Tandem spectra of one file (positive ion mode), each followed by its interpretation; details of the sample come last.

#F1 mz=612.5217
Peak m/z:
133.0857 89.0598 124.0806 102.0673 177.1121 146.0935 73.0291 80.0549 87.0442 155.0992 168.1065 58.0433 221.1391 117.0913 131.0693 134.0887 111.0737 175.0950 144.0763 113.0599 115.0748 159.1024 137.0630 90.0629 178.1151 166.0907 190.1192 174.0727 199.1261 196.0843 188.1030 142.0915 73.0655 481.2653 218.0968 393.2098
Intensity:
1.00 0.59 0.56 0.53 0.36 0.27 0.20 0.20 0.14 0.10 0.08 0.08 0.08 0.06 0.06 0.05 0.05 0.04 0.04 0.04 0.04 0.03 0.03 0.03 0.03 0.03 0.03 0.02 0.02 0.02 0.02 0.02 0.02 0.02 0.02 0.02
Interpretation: Fragments with one fitting formula: 117.0913 C6H13O2+, 89.0598 C4H9O2+, 87.0442 C4H7O2+, 73.0291 C3H5O2+. Possible markers: 89.0598 (polyethylene glycol unit). tR 5.9 min.

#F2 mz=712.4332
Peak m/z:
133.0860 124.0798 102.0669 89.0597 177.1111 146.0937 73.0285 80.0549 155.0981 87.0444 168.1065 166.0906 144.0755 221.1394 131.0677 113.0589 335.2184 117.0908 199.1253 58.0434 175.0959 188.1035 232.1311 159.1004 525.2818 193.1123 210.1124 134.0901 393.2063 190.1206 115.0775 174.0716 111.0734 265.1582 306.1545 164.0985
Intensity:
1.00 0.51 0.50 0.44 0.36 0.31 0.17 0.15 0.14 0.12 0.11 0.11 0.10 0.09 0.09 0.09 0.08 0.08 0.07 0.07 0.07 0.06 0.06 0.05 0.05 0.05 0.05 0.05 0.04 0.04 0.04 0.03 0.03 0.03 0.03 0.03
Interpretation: Fragments with one fitting formula: 89.0597 C4H9O2+, 87.0444 C4H7O2+, 73.0285 C3H5O2+. Possible markers: 89.0597 (polyethylene glycol unit). tR 6.0 min.

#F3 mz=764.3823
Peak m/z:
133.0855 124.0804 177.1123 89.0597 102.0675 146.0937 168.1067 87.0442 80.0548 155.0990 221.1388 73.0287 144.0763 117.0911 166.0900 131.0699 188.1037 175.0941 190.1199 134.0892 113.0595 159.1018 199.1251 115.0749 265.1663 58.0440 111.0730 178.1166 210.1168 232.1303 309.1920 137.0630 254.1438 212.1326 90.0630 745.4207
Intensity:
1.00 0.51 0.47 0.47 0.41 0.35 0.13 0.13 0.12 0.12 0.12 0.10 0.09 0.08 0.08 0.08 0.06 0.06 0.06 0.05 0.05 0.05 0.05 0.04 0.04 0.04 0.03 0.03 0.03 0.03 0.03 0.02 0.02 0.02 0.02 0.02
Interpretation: Fragments with one fitting formula: 117.0911 C6H13O2+, 89.0597 C4H9O2+, 87.0442 C4H7O2+, 73.0287 C3H5O2+. Possible markers: 89.0597 (polyethylene glycol unit). tR 5.9 min.

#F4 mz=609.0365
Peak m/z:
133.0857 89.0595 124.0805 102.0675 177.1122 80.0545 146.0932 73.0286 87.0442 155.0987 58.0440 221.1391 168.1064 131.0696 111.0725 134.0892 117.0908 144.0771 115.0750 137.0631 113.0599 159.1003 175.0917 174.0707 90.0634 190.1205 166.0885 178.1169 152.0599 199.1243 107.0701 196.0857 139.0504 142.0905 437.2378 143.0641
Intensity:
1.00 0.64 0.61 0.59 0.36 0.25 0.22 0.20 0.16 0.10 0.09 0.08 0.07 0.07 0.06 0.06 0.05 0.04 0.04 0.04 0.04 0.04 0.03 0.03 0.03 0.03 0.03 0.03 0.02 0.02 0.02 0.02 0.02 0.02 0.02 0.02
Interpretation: Fragments with one fitting formula: 133.0857 C6H13O3+, 89.0595 C4H9O2+, 87.0442 C4H7O2+, 73.0286 C3H5O2+. Possible markers: 133.0857 (polyethylene glycol unit), 89.0595 (polyethylene glycol unit). tR 5.9 min.

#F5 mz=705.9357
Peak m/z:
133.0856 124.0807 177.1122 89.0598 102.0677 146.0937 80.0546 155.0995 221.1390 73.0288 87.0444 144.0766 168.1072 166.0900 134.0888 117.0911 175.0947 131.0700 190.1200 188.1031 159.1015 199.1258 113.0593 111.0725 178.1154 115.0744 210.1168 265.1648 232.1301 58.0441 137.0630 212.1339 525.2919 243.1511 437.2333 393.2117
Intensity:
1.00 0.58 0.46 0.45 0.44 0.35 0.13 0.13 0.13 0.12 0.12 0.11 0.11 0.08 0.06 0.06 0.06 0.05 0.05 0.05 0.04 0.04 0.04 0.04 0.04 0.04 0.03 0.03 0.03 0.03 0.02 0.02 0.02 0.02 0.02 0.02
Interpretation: Fragments with one fitting formula: 117.0911 C6H13O2+, 89.0598 C4H9O2+, 87.0444 C4H7O2+, 73.0288 C3H5O2+. Possible markers: 89.0598 (polyethylene glycol unit). tR 5.9 min.

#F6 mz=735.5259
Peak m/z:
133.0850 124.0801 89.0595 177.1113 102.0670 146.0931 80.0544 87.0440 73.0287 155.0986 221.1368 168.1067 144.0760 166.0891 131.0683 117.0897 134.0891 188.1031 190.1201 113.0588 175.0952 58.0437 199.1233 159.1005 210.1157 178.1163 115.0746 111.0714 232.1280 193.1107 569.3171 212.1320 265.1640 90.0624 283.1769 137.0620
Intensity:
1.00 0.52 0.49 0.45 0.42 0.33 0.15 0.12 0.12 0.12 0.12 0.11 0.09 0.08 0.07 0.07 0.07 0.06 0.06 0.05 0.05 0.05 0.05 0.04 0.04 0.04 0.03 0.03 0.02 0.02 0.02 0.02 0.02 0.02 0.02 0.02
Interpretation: Fragments with one fitting formula: 89.0595 C4H9O2+, 87.0440 C4H7O2+, 73.0287 C3H5O2+. Possible markers: 89.0595 (polyethylene glycol unit). tR 6.0 min.

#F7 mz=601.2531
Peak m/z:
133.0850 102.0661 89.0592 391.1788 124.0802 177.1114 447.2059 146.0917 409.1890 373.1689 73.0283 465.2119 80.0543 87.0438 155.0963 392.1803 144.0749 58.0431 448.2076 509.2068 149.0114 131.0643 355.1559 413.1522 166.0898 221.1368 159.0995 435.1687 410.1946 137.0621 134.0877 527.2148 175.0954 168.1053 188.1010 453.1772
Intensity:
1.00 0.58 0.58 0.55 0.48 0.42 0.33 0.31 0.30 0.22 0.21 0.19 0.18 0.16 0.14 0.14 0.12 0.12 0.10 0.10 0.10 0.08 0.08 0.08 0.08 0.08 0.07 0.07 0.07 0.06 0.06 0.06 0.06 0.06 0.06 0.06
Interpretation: Fragments with one fitting formula: 144.0749 C5H10N3O2+, 89.0592 C4H9O2+, 87.0438 C4H7O2+, 73.0283 C3H5O2+. Possible markers: 89.0592 (polyethylene glycol unit). tR 5.8 min.

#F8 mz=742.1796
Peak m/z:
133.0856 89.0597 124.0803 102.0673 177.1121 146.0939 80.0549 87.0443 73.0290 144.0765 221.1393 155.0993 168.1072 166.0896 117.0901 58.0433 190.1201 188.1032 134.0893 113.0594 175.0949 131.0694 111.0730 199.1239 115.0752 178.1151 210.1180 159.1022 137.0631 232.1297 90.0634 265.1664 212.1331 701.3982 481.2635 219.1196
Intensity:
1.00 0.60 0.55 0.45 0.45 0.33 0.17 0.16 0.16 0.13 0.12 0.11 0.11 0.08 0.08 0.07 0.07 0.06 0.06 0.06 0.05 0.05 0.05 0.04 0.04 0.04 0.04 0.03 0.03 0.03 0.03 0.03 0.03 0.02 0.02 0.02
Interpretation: Fragments with one fitting formula: 89.0597 C4H9O2+, 87.0443 C4H7O2+, 73.0290 C3H5O2+. Possible markers: 89.0597 (polyethylene glycol unit). tR 5.9 min.

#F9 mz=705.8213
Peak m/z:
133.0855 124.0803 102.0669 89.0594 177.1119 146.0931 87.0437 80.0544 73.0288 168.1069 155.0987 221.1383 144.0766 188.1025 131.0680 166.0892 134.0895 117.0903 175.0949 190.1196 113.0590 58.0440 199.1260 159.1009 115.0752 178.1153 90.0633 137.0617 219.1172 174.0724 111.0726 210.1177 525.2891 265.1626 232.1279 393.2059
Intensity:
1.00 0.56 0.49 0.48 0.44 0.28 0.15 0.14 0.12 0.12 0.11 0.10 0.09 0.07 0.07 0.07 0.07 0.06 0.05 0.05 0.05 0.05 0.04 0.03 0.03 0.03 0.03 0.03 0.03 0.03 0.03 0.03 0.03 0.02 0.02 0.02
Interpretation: Fragments with one fitting formula: 89.0594 C4H9O2+, 87.0437 C4H7O2+, 73.0288 C3H5O2+. Possible markers: 89.0594 (polyethylene glycol unit). tR 6.0 min.

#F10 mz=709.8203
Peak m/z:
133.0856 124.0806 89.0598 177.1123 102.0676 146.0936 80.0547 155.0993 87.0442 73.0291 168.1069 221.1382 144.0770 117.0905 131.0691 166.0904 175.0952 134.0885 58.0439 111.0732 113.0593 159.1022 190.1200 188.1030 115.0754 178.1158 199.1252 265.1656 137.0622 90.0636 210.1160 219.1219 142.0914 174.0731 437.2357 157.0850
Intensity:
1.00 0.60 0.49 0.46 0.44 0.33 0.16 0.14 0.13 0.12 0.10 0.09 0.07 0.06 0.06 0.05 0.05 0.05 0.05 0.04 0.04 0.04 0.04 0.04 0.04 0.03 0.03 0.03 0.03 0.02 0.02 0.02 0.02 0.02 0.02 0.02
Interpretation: Fragments with one fitting formula: 89.0598 C4H9O2+, 87.0442 C4H7O2+, 73.0291 C3H5O2+. Possible markers: 89.0598 (polyethylene glycol unit). tR 5.9 min.

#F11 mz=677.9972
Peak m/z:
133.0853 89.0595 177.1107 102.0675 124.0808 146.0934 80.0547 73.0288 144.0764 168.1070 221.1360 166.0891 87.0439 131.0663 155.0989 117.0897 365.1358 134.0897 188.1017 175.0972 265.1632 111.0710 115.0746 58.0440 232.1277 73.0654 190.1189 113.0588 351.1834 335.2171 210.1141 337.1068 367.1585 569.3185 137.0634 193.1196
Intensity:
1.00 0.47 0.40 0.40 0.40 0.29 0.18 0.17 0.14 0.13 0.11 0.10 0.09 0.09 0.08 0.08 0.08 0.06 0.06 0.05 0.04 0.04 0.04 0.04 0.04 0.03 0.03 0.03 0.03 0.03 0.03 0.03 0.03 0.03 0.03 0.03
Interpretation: Fragments with one fitting formula: 89.0595 C4H9O2+, 87.0439 C4H7O2+, 73.0288 C3H5O2+. Possible markers: 89.0595 (polyethylene glycol unit). tR 6.0 min.

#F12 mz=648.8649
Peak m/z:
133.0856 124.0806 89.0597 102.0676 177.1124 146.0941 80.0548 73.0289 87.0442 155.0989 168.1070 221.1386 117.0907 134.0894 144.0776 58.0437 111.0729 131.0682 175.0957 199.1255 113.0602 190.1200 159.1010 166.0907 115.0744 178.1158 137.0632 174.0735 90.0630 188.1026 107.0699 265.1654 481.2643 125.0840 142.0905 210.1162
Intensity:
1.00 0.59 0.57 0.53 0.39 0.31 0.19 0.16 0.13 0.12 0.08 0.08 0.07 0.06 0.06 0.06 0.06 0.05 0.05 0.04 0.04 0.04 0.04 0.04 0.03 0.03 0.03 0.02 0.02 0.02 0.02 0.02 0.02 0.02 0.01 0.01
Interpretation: Fragments with one fitting formula: 89.0597 C4H9O2+, 87.0442 C4H7O2+, 73.0289 C3H5O2+. Possible markers: 89.0597 (polyethylene glycol unit). tR 5.9 min.

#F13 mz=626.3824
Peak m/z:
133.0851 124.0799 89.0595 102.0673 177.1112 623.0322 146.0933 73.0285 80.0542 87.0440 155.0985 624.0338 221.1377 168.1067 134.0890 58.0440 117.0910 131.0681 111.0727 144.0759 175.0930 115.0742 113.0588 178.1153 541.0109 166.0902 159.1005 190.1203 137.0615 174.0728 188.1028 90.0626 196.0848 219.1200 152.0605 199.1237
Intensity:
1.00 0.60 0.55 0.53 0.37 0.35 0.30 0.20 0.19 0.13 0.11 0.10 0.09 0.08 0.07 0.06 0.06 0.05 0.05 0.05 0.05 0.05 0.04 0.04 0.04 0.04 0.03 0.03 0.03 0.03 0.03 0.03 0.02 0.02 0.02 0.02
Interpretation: Fragments with one fitting formula: 117.0910 C6H13O2+, 89.0595 C4H9O2+, 87.0440 C4H7O2+, 73.0285 C3H5O2+. Possible markers: 89.0595 (polyethylene glycol unit). tR 6.0 min.

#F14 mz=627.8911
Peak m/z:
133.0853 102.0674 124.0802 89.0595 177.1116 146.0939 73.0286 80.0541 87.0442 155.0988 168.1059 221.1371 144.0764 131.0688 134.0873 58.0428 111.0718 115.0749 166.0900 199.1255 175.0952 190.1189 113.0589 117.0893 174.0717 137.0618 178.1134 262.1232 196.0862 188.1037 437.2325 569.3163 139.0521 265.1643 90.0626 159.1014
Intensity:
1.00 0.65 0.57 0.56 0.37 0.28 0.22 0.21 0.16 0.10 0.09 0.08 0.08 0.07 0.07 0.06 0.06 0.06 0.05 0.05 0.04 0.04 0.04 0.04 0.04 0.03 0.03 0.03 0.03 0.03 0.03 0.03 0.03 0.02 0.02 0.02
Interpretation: Fragments with one fitting formula: 89.0595 C4H9O2+, 87.0442 C4H7O2+, 73.0286 C3H5O2+. Possible markers: 89.0595 (polyethylene glycol unit). tR 6.0 min.

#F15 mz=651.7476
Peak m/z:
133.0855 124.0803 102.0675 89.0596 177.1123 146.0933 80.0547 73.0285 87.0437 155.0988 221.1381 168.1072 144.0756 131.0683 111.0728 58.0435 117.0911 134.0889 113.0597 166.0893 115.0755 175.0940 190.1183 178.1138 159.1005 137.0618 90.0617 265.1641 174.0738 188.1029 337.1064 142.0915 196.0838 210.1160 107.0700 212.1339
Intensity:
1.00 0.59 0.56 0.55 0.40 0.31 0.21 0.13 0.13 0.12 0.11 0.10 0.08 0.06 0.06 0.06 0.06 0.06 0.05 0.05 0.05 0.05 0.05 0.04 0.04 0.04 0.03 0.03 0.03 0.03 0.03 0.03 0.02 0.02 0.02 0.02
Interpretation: Fragments with one fitting formula: 117.0911 C6H13O2+, 113.0597 C6H9O2+, 89.0596 C4H9O2+, 87.0437 C4H7O2+, 73.0285 C3H5O2+. Possible markers: 89.0596 (polyethylene glycol unit). tR 6.0 min.

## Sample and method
Source given for the study: food metagenome
MS platform: maXis
Preparation in this study: Standard global foodomics ethanol extraction; C18 reversed-phase UHPLC; Bruker maXis Impact QTOF, positive polarity LC-MS/MS.
Sample: extract: ethanol extraction; material: home brewed beer; beverage category: beer; method: C18 RP-UHPLC, positive mode, Bruker maXis Impact
Dataset: GFOP beverage
MassIVE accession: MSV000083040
